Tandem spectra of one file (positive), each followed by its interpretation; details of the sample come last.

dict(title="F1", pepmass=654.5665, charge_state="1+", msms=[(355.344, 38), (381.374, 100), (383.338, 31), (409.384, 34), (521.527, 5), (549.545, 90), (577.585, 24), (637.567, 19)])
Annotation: Composition C39H76NO6+; not identified further. This scan alone may not settle the call. It comes off at 3726 s.

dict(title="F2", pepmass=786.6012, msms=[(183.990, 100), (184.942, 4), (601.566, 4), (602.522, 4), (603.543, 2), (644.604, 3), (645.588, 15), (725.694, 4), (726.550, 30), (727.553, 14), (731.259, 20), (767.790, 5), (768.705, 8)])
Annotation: Ion formula probably C44H85NO8P+. Some main peaks are unassigned, so the spectrum may be mixed. It comes off at 3730 s.

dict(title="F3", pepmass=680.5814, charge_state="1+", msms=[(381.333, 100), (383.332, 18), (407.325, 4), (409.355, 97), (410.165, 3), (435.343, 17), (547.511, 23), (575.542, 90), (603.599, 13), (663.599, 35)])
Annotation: Composition C41H78NO6+; not identified further. Likely class: Glycerolipids. This scan alone may not settle the call. (p = 0.95). It comes off at 3743 s.
Assigned peaks: 547.511: C36H67O3+ (C5H11NO3 lost); 575.542: C38H71O3+ (C3H7NO3 lost)

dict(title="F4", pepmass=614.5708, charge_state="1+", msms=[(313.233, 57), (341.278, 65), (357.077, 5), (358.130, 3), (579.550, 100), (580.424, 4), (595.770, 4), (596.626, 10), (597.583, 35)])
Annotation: Ion formula probably C37H76NO5+. Some main peaks are unassigned, so the spectrum may be mixed. It comes off at 3745 s.

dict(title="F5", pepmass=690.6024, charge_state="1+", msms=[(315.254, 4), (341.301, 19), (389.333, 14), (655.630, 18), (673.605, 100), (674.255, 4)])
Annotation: Composition C43H80NO5+; not identified further. This scan alone may not settle the call. It comes off at 3745 s.

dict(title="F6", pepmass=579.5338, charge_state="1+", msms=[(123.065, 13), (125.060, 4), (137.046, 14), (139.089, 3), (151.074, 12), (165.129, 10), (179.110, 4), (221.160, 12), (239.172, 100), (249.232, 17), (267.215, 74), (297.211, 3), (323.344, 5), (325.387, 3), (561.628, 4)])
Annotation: Composition C37H71O4+; not identified further. This scan alone may not settle the call. It comes off at 3747 s.

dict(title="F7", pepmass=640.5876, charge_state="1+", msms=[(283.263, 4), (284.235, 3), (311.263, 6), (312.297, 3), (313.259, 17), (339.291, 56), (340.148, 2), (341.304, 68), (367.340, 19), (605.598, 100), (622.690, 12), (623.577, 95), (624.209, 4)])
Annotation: Composition C39H78NO5+; not identified further. This scan alone may not settle the call. Some main peaks are unassigned, so the spectrum may be mixed. It comes off at 3756 s.

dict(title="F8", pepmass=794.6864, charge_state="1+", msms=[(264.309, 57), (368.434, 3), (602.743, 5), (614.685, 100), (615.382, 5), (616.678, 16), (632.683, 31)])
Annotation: Composition C48H92NO7+; not identified further. This scan alone may not settle the call. It comes off at 3763 s.

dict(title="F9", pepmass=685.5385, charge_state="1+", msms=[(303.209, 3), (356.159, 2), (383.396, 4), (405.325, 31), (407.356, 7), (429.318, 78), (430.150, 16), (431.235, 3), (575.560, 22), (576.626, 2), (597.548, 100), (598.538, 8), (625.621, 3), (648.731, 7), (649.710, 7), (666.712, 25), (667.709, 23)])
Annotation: Ion C41H74NaO6+, likely [M+Na]+ of C41H74O6; structure open. Likely class: Glycerolipids. This scan alone may not settle the call. (p = 0.92). It comes off at 3765 s.
Assigned peaks: 429.318: C22H46NaO6+; 597.548: C37H73O5+ (C4HNaO lost)

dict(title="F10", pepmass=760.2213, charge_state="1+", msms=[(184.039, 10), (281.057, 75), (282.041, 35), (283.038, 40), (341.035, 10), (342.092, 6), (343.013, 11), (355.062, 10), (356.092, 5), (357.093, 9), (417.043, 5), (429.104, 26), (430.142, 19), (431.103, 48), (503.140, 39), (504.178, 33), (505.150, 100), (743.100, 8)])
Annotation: Reads as siloxane background ion. This scan alone may not settle the call. (p = 0.93). It comes off at 3766 s.

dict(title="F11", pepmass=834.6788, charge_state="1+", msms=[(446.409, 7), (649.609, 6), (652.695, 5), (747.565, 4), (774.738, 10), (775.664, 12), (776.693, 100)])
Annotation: Ion formula probably C48H93NNaO8+. This ion alone may not settle the call. It comes off at 3766 s.

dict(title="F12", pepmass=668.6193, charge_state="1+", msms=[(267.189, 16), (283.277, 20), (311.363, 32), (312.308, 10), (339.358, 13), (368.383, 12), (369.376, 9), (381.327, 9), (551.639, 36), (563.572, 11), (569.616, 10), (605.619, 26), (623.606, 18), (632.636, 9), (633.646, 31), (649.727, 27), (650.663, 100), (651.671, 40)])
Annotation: Ion formula probably C41H82NO5+. Some main peaks are unassigned, so the spectrum may be mixed. It comes off at 3767 s.

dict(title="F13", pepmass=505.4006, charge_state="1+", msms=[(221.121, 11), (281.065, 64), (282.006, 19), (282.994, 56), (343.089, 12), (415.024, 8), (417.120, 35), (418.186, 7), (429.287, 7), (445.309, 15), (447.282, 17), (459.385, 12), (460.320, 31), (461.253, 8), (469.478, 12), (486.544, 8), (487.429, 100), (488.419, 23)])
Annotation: Reads as siloxane background ion. This scan alone may not settle the call. (p = 0.93). It comes off at 3771 s.

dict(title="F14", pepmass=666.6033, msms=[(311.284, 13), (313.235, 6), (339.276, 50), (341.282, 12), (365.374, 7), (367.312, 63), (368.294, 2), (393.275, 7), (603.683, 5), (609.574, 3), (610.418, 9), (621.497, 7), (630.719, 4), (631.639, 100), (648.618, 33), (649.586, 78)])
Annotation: Composition C41H80NO5+; not identified further. This scan alone may not settle the call. Some main peaks are unassigned, so the spectrum may be mixed. It comes off at 3776 s.

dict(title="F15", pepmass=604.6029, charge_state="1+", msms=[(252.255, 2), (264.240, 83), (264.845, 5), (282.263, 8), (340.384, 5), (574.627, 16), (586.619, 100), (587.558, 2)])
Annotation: Composition C40H78NO2+; not identified further. This scan alone may not settle the call. Some main peaks are unassigned, so the spectrum may be mixed. It comes off at 3782 s.

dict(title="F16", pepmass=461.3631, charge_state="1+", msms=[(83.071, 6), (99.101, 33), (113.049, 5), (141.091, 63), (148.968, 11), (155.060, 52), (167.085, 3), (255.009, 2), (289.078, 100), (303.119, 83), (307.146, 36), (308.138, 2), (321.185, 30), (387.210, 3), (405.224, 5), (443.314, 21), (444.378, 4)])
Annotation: Composition C29H49O4+; not identified further. This scan alone may not settle the call. Some main peaks are unassigned, so the spectrum may be mixed. It comes off at 3796 s.

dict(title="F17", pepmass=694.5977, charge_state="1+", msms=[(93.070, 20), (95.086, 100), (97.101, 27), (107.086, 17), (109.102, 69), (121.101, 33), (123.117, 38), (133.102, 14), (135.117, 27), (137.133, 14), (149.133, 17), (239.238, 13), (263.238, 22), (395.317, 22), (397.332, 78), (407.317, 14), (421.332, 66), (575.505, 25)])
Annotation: Ion formula probably C42H80NO6+. It comes off at 3823 s.
Assigned peaks: 93.070: C7H9+; 95.086: C7H11+; 97.101: C7H13+; 107.086: C8H11+; 109.102: C8H13+; 121.101: C9H13+; 123.117: C9H15+; 133.102: C10H13+; 135.117: C10H15+; 137.133: C10H17+; 149.133: C11H17+; 239.238: C16H31O+; 263.238: C18H31O+; 395.317: C24H43O4+; 397.332: C24H45O4+; 407.317: C25H43O4+; 421.332: C26H45O4+; 575.505: C37H67O4+ (C5H13NO2 lost)

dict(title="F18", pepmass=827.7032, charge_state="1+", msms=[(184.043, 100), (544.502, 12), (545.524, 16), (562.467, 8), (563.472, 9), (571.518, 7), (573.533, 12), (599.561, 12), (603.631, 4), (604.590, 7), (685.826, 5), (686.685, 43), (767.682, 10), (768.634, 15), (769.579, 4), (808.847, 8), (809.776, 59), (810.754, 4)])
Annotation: Losses from the precursor: C3H9N to 768.634, C2H8NO4P to 686.685. No formula scored well. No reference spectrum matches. It comes off at 3828 s.

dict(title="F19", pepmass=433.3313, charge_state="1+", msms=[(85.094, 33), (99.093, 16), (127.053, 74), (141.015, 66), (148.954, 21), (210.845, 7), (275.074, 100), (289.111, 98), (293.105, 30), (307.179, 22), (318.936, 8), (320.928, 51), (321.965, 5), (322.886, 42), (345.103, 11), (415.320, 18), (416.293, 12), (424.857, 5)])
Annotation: Ion formula probably C27H45O4+. Some main peaks are unassigned, so the spectrum may be mixed. It comes off at 3829 s.

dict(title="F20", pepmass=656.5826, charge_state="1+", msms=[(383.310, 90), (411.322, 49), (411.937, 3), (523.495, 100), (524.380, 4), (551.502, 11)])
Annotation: Ion formula probably C39H78NO6+. Some main peaks are unassigned, so the spectrum may be mixed. It comes off at 3833 s.

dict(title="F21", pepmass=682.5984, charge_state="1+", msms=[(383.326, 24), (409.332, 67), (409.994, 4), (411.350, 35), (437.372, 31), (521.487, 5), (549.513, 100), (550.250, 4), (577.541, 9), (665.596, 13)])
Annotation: Composition C41H80NO6+; not identified further. Likely class: Glycerolipids. This scan alone may not settle the call. (p = 0.97). It comes off at 3836 s.
Assigned peaks: 409.332: C25H45O4+; 411.350: C25H47O4+

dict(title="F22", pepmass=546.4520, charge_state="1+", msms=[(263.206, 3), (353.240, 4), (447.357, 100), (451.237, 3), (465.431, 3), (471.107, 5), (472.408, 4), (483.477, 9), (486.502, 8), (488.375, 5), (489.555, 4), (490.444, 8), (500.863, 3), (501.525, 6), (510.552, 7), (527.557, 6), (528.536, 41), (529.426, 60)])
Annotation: Ion formula probably C34H60NO4+. It comes off at 3838 s.

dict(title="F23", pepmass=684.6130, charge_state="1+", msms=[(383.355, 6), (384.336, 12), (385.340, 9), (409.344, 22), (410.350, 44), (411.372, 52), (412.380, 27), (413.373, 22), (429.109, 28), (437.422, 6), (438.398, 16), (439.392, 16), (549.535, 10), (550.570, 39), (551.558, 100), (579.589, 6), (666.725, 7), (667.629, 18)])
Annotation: Ion formula probably C41H82NO6+. (p = 0.59). It comes off at 3841 s.
Assigned peaks: 412.380: C25H50NO3+; 551.558: C40H71+ (CH11NO6 lost)

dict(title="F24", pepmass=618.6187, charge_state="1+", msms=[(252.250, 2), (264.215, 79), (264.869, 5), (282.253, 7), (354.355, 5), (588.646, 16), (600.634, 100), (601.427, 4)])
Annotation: Reads as inorganic or metal-containing ion. (p = 0.80). It comes off at 3844 s.

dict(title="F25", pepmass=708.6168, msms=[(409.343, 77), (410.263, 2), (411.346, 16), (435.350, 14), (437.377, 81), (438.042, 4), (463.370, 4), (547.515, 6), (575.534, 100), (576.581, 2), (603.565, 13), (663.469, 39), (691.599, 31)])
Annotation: Ion formula probably C43H82NO6+. This scan alone may not settle the call. Some main peaks are unassigned, so the spectrum may be mixed. It comes off at 3856 s.

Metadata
Sample origin: Mus musculus
Mass spectrometer: LTQ Orbitrap Velos Pro
Preparation in this study: Lung homogenized in ammonium bicarbonate; MPLEx chloroform/methanol extraction, lipid (organic) phase analysed by LC-MS/MS on LTQ Orbitrap Velos Pro, positive mode.
Material: lung
Time: 2 days
Method: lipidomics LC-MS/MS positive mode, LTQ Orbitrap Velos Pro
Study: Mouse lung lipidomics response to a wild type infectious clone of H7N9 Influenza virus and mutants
